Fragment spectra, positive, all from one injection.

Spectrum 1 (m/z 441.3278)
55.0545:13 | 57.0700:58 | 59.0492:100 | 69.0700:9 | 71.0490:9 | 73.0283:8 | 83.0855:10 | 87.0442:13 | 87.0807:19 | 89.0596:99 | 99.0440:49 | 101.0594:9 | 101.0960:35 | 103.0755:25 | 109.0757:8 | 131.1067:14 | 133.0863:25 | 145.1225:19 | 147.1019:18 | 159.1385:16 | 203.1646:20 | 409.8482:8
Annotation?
By mass alone: 147.1019 C7H15O3+, 145.1225 C8H17O2+, 133.0863 C6H13O3+, 131.1067 C7H15O2+, 109.0757 C6H9N2+, 103.0755 C5H11O2+, 101.0960 C6H13O+, 101.0594 C5H9O2+, 99.0440 C5H7O2+, 89.0596 C4H9O2+, 87.0807 C5H11O+, 87.0442 C4H7O2+, 83.0855 C6H11+, 73.0283 C3H5O2+, 71.0490 C4H7O+, 69.0700 C5H9+, 59.0492 C3H7O+, 57.0700 C4H9+, 55.0545 C4H7+. Retention time: 448 s.

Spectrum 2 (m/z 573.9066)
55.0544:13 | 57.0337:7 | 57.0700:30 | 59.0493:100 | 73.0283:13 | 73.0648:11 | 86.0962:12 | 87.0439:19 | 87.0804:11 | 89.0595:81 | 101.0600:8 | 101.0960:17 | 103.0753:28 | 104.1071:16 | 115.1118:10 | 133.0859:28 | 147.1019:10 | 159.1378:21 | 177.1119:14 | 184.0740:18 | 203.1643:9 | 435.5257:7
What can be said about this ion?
By mass alone: 159.1378 C9H19O2+, 147.1019 C7H15O3+, 133.0859 C6H13O3+, 115.1118 C7H15O+, 104.1071 C5H14NO+, 103.0753 C5H11O2+, 101.0960 C6H13O+, 101.0600 C5H9O2+, 89.0595 C4H9O2+, 87.0804 C5H11O+, 87.0439 C4H7O2+, 86.0962 C5H12N+, 73.0648 C4H9O+, 73.0283 C3H5O2+, 59.0493 C3H7O+, 57.0700 C4H9+, 57.0337 C3H5O+, 55.0544 C4H7+. Retention time: 441 s.

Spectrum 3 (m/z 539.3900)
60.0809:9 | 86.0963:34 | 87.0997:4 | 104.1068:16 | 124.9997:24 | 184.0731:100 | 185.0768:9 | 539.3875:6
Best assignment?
Best ion formula, uncertain: C27H57NO7P+. The selected precursor is its M+1 isotope peak. Retention time: 495 s.

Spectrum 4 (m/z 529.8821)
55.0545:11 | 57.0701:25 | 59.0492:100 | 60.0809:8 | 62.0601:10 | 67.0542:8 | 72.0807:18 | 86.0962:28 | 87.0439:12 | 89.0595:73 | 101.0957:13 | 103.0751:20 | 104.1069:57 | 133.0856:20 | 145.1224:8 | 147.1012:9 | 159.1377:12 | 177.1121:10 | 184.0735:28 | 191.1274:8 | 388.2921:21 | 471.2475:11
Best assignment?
By mass alone: 159.1377 C9H19O2+, 147.1012 C7H15O3+, 145.1224 C8H17O2+, 133.0856 C6H13O3+, 104.1069 C5H14NO+, 103.0751 C5H11O2+, 101.0957 C6H13O+, 89.0595 C4H9O2+, 87.0439 C4H7O2+, 86.0962 C5H12N+, 72.0807 C4H10N+, 67.0542 C5H7+, 62.0601 C2H8NO+, 60.0809 C3H10N+, 59.0492 C3H7O+, 57.0701 C4H9+, 55.0545 C4H7+. Retention time: 446 s.

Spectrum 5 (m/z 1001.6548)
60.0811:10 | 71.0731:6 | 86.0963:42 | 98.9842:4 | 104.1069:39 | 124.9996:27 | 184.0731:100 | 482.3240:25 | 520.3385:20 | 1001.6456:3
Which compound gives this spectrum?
By mass alone: 104.1069 C5H14NO+, 86.0963 C5H12N+, 60.0811 C3H10N+. Retention time: 435 s.

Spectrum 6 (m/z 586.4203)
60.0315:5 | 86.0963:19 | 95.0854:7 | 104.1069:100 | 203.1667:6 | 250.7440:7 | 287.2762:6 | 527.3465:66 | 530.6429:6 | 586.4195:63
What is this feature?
Probably LPC O-22:1, C30H62NO6P, as [M+Na]+. Retention time: 540 s.
Peak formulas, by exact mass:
- 86.0963 C5H12N+
- 95.0854 C7H11+
- 104.1069 C5H14NO+
- 527.3465 C27H53NaO6P+ (loss of C3H9N)
- 586.4195 precursor

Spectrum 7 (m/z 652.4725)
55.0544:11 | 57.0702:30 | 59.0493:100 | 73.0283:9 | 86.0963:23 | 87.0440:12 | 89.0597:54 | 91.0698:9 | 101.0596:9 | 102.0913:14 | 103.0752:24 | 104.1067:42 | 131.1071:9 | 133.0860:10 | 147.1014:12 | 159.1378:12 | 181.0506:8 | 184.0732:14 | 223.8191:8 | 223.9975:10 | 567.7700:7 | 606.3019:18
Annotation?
By mass alone: 159.1378 C9H19O2+, 147.1014 C7H15O3+, 133.0860 C6H13O3+, 131.1071 C7H15O2+, 104.1067 C5H14NO+, 103.0752 C5H11O2+, 102.0913 C5H12NO+, 101.0596 C5H9O2+, 89.0597 C4H9O2+, 87.0440 C4H7O2+, 86.0963 C5H12N+, 73.0283 C3H5O2+, 59.0493 C3H7O+, 57.0702 C4H9+, 55.0544 C4H7+. Retention time: 496 s.

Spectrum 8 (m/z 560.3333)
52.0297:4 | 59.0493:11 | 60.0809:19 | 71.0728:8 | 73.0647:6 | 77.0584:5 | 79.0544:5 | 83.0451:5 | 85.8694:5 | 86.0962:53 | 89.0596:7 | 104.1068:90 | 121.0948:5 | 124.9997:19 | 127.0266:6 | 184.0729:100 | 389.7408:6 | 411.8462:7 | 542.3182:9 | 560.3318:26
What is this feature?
Ion C28H51NO8P+, likely [M+H]+ of C28H50NO8P; structure open. Class: Glycerophospholipids. Retention time: 405 s.
Peak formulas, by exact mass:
- 59.0493 C3H7O+
- 60.0809 C3H10N+
- 73.0647 C4H9O+
- 79.0544 C6H7+
- 86.0962 C5H12N+
- 104.1068 C5H14NO+
- 124.9997 C2H6O4P+
- 184.0729 C5H15NO4P+
- 560.3318 precursor

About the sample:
Organism or sample type: Mus musculus
Mass spectrometer: Q Exactive
Material: blood serum
Extract: 70% methanol
Project: BAAT knockout mouse metabolome
